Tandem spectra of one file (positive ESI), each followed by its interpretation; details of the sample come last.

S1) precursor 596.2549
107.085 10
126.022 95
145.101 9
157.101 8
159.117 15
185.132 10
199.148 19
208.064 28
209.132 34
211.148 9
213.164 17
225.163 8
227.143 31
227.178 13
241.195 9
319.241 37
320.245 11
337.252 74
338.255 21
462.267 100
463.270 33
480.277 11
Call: Peaks explained: 337.252 C24H33O+, 319.241 C24H31+, 209.132 C16H17+, 126.022 C2H8NO3S+. [M+H]+ of C26H45NO10S2; a weak lead is 3-Sulfocholyltaurine, CC(CCC(=O)NCCS(=O)(=O)O)C1CCC2C3C(O)CC4CC(OS(=O)(=O)O)CCC4(C)C3CC(O)C12C or something close to it. Class: Steroids and steroid derivatives. Estimated probability 0.52. RT 197 s.
Ranked candidates for C26H45NO10S2 [M+H]+: 3-Sulfocholyltaurine, CC(CCC(=O)NCCS(=O)(=O)O)C1CCC2C3C(O)CC4CC(OS(=O)(=O)O)CCC4(C)C3CC(O)C12C (0.40) | CC(CCC(=O)NCCS(=O)(=O)O)C1CCC2C3C(OS(=O)(=O)O)CC4CC(O)CCC4(C)C3CC(O)C12C (0.13) | CC(CCC(=O)NCCS(=O)(=O)O)C1CCC2C3C(OS(=O)(=O)O)C(O)C4CC(O)CCC4(C)C3CCC12C (0.06) | something else (0.41)

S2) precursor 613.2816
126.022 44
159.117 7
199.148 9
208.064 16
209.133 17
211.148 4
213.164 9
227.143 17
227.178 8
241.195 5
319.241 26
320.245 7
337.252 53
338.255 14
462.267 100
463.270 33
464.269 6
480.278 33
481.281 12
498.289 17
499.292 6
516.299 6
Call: Fragment formulas: 498.289 C23H48NO6S2+, 227.143 C16H19O+, 213.164 C16H21+, 208.064 C7H14NO4S+, 199.148 C15H19+, 126.022 C2H8NO3S+. [M+NH4]+ of C26H45NO10S2; a weak lead is 3-Sulfocholyltaurine, CC(CCC(=O)NCCS(=O)(=O)O)C1CCC2C3C(O)CC4CC(OS(=O)(=O)O)CCC4(C)C3CC(O)C12C or something close to it. Estimated probability 0.52. RT 197 s.
Ranked candidates for C26H45NO10S2 [M+NH4]+: 3-Sulfocholyltaurine, CC(CCC(=O)NCCS(=O)(=O)O)C1CCC2C3C(O)CC4CC(OS(=O)(=O)O)CCC4(C)C3CC(O)C12C (0.28) | CC(CCC(=O)NCCS(=O)(=O)O)C1CCC2C3C(OS(=O)(=O)O)CC4CC(O)CCC4(C)C3CC(O)C12C (0.14) | CC(CCC(=O)NCCS(=O)(=O)O)C1CCC2C3C(O)CC4CC(O)CCC4(C)C3CC(OS(=O)(=O)O)C12C (in silico) (0.03) | something else (0.55)

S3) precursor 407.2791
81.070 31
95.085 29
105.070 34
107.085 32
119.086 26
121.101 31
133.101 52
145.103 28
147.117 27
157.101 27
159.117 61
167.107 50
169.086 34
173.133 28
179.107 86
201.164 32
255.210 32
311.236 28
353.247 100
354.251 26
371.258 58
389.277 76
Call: Mass differences fit 2 H2O to 371.258, 3 H2O to 353.247. Fragments with one fitting formula: 159.117 C12H15+, 133.101 C10H13+, 105.070 C8H9+. No confident formula. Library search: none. RT 200 s.

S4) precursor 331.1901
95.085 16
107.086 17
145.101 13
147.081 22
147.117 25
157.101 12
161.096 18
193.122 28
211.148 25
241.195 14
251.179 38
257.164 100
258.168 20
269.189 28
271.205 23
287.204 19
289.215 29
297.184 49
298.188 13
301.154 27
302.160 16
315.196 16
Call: Peaks explained: 251.179 C19H23+, 193.122 C12H17O2+. The ion is C20H27O4+. Estimated probability 0.92. RT 201 s.

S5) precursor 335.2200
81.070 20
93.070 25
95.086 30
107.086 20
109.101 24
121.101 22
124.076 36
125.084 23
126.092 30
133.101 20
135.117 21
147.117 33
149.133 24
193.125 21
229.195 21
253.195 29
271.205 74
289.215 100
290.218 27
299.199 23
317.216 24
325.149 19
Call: Mass differences fit 2 H2O to 299.199, CH2O2 to 289.215, CH2O2 + H2O to 271.205. Peaks explained: 289.215 C19H29O2+, 271.205 C19H27O+, 253.195 C19H25+, 147.117 C11H15+, 95.086 C7H11+, 93.070 C7H9+. Likely formula C20H30O4 ([M+H]+, ion C20H31O4+). Estimated probability 0.86. RT 201 s.
Ranked candidates for C20H30O4 [M+H]+: C=CC1(C)CC(O)C2(CCC3C(C)(C(=O)O)CCCC3(C)C2=O)C1 (0.26) | CC1(C(=O)O)CCCC2(C)C3CCC4CC3(CCC12)CC4C(=O)O (0.14) | Agathic acid, C=C1CCC2C(C)(C(=O)O)CCCC2(C)C1CCC(C)=CC(=O)O (0.14) | something else (0.46)

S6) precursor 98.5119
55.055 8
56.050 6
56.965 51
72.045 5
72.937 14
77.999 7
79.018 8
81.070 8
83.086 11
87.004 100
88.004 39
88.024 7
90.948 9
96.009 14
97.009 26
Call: No confident formula. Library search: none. RT 202 s.

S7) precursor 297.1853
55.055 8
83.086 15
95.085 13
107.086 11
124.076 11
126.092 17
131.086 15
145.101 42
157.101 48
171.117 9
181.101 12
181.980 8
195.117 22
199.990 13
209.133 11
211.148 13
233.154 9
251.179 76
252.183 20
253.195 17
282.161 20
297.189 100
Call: Mass differences fit CO2 to 253.195, CH2O2 to 251.179. Fragments with one fitting formula: 157.101 C12H13+, 145.101 C11H13+, 131.086 C10H11+. No confident formula. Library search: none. RT 205 s.

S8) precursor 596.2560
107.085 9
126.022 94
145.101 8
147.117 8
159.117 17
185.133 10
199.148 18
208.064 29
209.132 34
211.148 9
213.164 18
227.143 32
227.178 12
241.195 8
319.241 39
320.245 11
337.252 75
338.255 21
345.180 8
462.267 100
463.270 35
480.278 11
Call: Peaks explained: 337.252 C24H33O+, 319.241 C24H31+, 227.143 C16H19O+, 209.132 C16H17+, 208.064 C7H14NO4S+, 126.022 C2H8NO3S+. [M+H]+ of C26H45NO10S2; a weak lead is 3-Sulfocholyltaurine, CC(CCC(=O)NCCS(=O)(=O)O)C1CCC2C3C(O)CC4CC(OS(=O)(=O)O)CCC4(C)C3CC(O)C12C or something close to it. Class: Steroids and steroid derivatives. Estimated probability 0.52. RT 208 s.
Ranked candidates for C26H45NO10S2 [M+H]+: 3-Sulfocholyltaurine, CC(CCC(=O)NCCS(=O)(=O)O)C1CCC2C3C(O)CC4CC(OS(=O)(=O)O)CCC4(C)C3CC(O)C12C (0.40) | CC(CCC(=O)NCCS(=O)(=O)O)C1CCC2C3C(OS(=O)(=O)O)CC4CC(O)CCC4(C)C3CC(O)C12C (0.13) | CC(CCC(=O)NCCS(=O)(=O)O)C1CCC2C3C(OS(=O)(=O)O)C(O)C4CC(O)CCC4(C)C3CCC12C (0.06) | something else (0.41)

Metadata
Species: Mus musculus
MS platform: Q-Exactive
Study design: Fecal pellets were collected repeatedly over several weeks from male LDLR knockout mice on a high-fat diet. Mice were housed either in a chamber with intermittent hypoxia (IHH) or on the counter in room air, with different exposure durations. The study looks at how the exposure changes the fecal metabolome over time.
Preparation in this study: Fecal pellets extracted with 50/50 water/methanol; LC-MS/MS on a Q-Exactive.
Latitude and longitude as deposited: 32.84 N, 117.26 W
Cage: 6
Genotype: LDLR knockout
Extract: 50/50 water/methanol
Setting: In chamber
Medium: high-fat diet
Material: feces
Time: collection 5
Dose: 6 weeks
Treatment: intermittent hypoxia (IHH)
Data set: Mouse Fecal Metabolites
